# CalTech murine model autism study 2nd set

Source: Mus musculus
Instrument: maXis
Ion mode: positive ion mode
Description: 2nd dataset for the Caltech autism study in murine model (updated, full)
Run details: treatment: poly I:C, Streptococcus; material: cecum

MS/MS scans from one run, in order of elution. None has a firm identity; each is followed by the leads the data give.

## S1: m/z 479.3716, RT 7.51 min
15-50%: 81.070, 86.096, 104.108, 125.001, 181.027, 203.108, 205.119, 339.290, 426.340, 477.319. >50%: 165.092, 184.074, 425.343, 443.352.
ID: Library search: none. No formula scored well. Precursor loses 2 H2O to 443.352. By mass alone: 104.108 C5H14NO+, 86.096 C5H12N+, 81.070 C6H9+. Possible markers: 104.108 (choline).

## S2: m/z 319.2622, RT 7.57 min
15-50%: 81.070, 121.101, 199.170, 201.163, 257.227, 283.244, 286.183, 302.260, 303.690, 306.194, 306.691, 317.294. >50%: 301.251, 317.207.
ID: Peaks explained: 301.251 C21H33O+, 283.244 C21H31+, 121.101 C9H13+, 81.070 C6H9+. The ion is C21H35O2+. Some main peaks are unassigned, so the spectrum may be mixed.

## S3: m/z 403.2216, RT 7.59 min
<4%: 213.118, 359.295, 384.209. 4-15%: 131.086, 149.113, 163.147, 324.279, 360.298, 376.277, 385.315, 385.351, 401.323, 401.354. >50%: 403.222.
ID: Best ion formula, uncertain: C18H37NaO6P+. Another ion of the same compound would help confirm this.

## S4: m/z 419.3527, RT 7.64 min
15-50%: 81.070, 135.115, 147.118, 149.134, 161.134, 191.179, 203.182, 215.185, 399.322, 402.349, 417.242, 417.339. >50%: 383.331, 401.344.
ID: Main product ions: 401.344 C27H45O2+, 383.331 C27H43O+, 191.179 C14H23+, 161.134 C12H17+, 147.118 C11H15+, 81.070 C6H9+. The ion is C27H47O3+.

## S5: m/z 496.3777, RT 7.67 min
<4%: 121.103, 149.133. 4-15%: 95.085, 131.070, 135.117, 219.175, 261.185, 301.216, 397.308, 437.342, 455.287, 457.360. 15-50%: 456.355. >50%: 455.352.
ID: Best ion formula, uncertain: C32H50NO3+. Another ion of the same compound would help confirm this.

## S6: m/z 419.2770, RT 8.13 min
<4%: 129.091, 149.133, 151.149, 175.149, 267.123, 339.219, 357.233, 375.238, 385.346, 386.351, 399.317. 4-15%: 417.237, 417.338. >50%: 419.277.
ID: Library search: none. No formula scored well. By mass alone: 151.149 C11H19+, 149.133 C11H17+.

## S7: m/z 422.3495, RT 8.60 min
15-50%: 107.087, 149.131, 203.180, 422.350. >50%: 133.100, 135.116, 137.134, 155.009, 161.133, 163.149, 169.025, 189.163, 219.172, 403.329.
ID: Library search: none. No formula scored well. By mass alone: 163.149 C12H19+, 161.133 C12H17+, 137.134 C10H17+.

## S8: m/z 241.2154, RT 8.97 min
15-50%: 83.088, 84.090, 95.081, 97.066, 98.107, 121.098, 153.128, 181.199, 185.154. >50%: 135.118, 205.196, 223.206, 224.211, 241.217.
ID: The ion is C15H29O2+.

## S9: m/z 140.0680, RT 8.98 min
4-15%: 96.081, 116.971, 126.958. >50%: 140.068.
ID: Best ion formula, uncertain: C5H11NNaO2+. Another ion of the same compound would help confirm this.

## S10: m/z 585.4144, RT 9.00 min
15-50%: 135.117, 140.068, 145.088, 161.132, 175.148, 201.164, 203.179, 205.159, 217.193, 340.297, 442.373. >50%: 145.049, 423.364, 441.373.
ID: Best ion formula, uncertain: C36H57O6+. This scan alone may not settle the call.

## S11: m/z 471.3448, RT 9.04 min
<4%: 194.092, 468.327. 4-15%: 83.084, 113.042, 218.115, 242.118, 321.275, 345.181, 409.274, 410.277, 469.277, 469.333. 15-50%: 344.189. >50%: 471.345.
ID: Best ion formula, uncertain: C30H47O4+. This spectrum alone may not be enough to confirm it.

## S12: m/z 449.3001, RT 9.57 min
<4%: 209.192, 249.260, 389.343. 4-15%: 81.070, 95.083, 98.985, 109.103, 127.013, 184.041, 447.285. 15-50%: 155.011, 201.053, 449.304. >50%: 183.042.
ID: Peaks explained: 201.053 C5H14O6P+, 183.042 C5H12O5P+, 155.011 C3H8O5P+. Best ion formula, uncertain: C23H46O6P+.
Candidates for C23H45O6P [M+H]+, with the chance of each: CCCCCC=CCC=CCCCCCCCCOCC(O)COP(=O)(O)OCC (in silico): 0.10 | CCCCCCCCC=CCCCCCCCC1OCC(COP(=O)(OC)OC)O1: 0.05 | not listed: 0.85

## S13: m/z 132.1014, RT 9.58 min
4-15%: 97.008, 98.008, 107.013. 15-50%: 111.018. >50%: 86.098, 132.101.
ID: Ion C6H14NO2+, likely [M+H]+ of C6H13NO2; structure open.
Candidates for C6H13NO2 [M+H]+, with the chance of each: Leucine, CC(C)CC(N)C(=O)O: 0.37 | not listed: 0.63

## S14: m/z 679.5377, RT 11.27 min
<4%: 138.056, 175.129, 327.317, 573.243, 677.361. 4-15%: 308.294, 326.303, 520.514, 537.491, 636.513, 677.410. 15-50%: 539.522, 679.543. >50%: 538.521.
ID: Assigned ions: 538.521 C34H68NO3+, 326.303 C20H40NO2+, 308.294 C20H38NO+. Tentatively the lipid PE-Cer 34:0;O3 (C36H75N2O7P, [M+H]+).

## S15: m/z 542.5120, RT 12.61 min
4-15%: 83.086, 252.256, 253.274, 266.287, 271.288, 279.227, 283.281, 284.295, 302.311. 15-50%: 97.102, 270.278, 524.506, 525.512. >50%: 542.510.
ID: The ion is C33H68NO4+. This scan alone may not settle the call.
